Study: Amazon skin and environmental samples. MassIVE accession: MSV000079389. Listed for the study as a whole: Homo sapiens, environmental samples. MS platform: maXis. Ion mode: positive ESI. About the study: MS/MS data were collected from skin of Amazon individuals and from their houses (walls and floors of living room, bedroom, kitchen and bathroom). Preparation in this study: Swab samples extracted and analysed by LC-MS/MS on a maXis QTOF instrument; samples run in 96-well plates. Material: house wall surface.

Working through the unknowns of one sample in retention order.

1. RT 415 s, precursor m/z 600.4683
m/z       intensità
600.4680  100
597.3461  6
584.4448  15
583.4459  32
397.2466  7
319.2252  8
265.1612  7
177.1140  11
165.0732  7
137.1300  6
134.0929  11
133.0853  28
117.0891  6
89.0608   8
The ion is C30H66NO10+. This scan alone may not settle the call.

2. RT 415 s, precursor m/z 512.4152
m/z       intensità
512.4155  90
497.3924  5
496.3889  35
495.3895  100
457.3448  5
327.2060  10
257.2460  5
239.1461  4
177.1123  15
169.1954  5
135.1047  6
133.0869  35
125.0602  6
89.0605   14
Tentatively Dodecylheptaglycol, CCCCCCCCCCCCOCCOCCOCCOCCOCCOCCOCCO or a related isomer (C26H54O8, [M+NH4]+). Class: Organooxygen compounds. Estimated probability 0.65.
Peak assignments: 89.0605 C4H9O2+; 125.0602 C7H9O2+; 133.0869 C6H13O3+; 169.1954 C12H25+; 177.1123 C8H17O4+; 257.2460 C16H33O2+; 495.3895 C26H55O8+ (loss of NH3); 512.4155 precursor
Chance of each structure for C26H54O8 [M+NH4]+: Dodecylheptaglycol, CCCCCCCCCCCCOCCOCCOCCOCCOCCOCCOCCO (0.65); other (0.35)

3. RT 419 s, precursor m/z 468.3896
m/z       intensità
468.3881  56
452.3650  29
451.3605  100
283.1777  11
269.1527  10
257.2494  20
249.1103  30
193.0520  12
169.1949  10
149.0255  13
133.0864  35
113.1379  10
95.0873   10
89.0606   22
Tentatively Hexaethylene glycol monododecyl ether, CCCCCCCCCCCCOCCOCCOCCOCCOCCOCCO or a related isomer (C24H50O7, [M+NH4]+). Class: Organooxygen compounds. This scan alone may not settle the call. Estimated probability 0.65.
Peak assignments: 169.1949 C12H25+; 451.3605 C24H51O7+ (loss of NH3); 468.3881 precursor
Chance of each structure for C24H50O7 [M+NH4]+: Hexaethylene glycol monododecyl ether, CCCCCCCCCCCCOCCOCCOCCOCCOCCOCCO (0.65); other (0.35)

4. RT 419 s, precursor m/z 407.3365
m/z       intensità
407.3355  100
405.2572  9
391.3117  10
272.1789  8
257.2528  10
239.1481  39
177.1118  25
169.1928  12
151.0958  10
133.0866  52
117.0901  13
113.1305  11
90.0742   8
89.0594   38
Tentatively Laureth-5, CCCCCCCCCCCCOCCOCCOCCOCCOCCO or a related isomer (C22H46O6, [M+H]+).

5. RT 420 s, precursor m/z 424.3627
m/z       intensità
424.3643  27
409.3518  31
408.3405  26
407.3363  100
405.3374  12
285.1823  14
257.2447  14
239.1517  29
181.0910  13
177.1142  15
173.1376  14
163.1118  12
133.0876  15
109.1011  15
Tentatively Laureth-5, CCCCCCCCCCCCOCCOCCOCCOCCOCCO or a related isomer (C22H46O6, [M+NH4]+).

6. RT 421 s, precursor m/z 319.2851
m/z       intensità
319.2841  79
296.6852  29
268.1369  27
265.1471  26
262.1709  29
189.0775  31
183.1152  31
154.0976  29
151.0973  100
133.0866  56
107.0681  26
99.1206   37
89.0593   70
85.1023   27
Ion formula probably C18H39O4+. Much of the strong signal is not assigned to this ion.

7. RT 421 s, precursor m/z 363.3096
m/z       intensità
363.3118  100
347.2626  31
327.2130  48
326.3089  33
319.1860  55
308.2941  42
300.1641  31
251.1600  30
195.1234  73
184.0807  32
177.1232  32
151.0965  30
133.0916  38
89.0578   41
The ion is C20H43O5+. This scan alone may not settle the call. Much of the strong signal is not assigned to this ion.

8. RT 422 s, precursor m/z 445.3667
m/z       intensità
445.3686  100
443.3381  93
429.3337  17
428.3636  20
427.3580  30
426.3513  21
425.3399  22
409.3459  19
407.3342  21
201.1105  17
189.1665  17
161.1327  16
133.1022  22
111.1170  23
Ion formula probably C29H49O3+.

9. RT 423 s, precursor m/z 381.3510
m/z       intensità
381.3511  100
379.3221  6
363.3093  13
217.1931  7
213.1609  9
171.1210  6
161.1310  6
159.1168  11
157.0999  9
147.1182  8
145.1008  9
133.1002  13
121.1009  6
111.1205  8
Ion formula probably C28H45+.

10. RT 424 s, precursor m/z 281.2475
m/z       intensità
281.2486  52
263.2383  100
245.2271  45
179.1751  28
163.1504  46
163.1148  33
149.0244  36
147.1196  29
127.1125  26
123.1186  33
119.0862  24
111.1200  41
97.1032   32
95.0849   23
The ion is C18H33O2+. Much of the strong signal is not assigned to this ion.

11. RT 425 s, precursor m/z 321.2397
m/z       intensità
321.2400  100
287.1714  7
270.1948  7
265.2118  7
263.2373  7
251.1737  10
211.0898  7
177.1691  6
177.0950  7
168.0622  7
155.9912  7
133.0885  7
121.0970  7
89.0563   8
The ion is C18H34NaO3+. Another ion of the same compound would help confirm this.

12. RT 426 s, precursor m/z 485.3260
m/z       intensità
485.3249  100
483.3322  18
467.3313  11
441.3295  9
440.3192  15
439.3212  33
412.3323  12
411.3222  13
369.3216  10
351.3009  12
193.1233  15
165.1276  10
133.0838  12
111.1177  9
The ion is C30H45O5+.

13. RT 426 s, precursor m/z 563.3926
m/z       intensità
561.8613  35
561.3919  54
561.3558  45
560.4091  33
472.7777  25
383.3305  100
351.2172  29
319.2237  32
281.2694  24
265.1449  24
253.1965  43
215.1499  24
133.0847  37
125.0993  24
Ion formula probably C33H55O7+. This scan alone may not settle the call.

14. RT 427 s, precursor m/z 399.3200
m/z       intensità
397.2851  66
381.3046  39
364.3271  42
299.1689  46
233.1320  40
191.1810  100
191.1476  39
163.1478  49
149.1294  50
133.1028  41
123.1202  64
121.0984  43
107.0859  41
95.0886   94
By mass alone: 163.1478 C12H19+, 107.0859 C8H11+. No formula scored well. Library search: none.

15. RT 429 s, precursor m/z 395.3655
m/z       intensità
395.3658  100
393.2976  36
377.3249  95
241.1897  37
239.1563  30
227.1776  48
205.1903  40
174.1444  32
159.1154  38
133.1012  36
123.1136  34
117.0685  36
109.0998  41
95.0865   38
Ion formula probably C29H47+. This scan alone may not settle the call. Much of the strong signal is not assigned to this ion.

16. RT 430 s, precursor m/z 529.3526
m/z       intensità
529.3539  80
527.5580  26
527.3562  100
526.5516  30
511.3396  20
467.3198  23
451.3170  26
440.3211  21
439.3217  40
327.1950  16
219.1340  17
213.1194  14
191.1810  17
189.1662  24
Ion formula probably C32H49O6+.

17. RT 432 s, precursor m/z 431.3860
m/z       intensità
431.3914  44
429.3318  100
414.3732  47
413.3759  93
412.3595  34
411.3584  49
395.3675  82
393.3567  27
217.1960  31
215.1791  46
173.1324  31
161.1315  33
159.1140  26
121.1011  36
Ion formula probably C29H51O2+. This scan alone may not settle the call. Much of the strong signal is not assigned to this ion.

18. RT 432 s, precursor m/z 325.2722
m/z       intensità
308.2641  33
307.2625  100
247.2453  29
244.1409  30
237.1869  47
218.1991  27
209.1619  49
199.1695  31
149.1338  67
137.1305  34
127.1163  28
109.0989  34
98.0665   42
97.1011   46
Precursor loses H2O to 307.2625. By mass alone: 97.1011 C7H13+. No formula scored well. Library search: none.

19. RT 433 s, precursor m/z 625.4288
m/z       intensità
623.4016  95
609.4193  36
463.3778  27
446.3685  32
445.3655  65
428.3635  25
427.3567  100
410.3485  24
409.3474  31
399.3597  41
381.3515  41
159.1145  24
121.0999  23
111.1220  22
Precursor loses C6H10O5 to 463.3778, C6H12O6 to 445.3655. No formula scored well. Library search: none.

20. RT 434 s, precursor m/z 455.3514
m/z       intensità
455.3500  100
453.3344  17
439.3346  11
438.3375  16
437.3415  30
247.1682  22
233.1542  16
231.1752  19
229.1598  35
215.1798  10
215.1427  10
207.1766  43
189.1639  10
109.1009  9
The ion is C30H47O3+.

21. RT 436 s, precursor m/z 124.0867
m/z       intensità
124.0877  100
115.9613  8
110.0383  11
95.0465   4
The ion is C6H10N3+. This scan alone may not settle the call.

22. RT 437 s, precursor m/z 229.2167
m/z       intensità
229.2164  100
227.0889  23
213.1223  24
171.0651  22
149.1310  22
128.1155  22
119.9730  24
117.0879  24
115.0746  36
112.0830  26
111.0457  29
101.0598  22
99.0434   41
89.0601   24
Ion formula probably C14H29O2+.

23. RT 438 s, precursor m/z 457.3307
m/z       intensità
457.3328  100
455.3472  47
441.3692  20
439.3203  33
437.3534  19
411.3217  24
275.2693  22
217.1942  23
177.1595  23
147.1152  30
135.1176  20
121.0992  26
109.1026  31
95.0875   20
Ion formula probably C29H45O4+.

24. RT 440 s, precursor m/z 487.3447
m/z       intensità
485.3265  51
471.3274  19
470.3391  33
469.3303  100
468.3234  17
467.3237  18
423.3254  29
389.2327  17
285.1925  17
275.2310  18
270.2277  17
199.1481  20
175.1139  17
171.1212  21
Ion formula probably C30H47O5+.

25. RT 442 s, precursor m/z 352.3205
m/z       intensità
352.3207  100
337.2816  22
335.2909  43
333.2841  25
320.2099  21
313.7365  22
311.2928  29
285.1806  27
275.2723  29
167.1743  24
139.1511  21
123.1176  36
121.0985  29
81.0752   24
Ion formula probably C22H42NO2+.

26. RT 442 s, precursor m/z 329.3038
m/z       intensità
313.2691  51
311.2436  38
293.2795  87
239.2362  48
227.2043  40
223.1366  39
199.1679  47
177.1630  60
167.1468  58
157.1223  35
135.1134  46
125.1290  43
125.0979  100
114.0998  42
Ion formula probably C20H41O3+. This scan alone may not settle the call. Much of the strong signal is not assigned to this ion.

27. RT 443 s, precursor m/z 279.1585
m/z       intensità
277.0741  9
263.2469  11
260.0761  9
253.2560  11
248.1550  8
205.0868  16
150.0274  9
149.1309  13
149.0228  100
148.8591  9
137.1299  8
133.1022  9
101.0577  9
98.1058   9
Likely formula C16H22O4 ([M+H]+, ion C16H23O4+). Estimated probability 0.89.
Peak assignments: 133.1022 C10H13+; 149.0228 C8H5O3+; 205.0868 C12H13O3+ (loss of C4H10O)
Chance of each structure for C16H22O4 [M+H]+: Dibutyl phthalate, CCCCOC(=O)c1ccccc1C(=O)OCCCC (0.14); Diisobutyl phthalate, CC(C)COC(=O)c1ccccc1C(=O)OCC(C)C (0.06); other (0.80)

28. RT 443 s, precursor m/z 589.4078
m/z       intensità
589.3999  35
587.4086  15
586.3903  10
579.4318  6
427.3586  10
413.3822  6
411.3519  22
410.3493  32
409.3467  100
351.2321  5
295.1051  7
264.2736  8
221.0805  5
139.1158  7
Ion formula probably C35H57O7+. This scan alone may not settle the call. Estimated probability 0.78.
Peak assignments: 221.0805 C12H13O4+; 409.3467 C29H45O+; 427.3586 C29H47O2+

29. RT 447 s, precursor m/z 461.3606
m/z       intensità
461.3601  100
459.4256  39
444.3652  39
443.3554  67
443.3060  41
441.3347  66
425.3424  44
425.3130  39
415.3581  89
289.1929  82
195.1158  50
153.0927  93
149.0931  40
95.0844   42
Ion formula probably C29H49O4+. This scan alone may not settle the call. Much of the strong signal is not assigned to this ion.
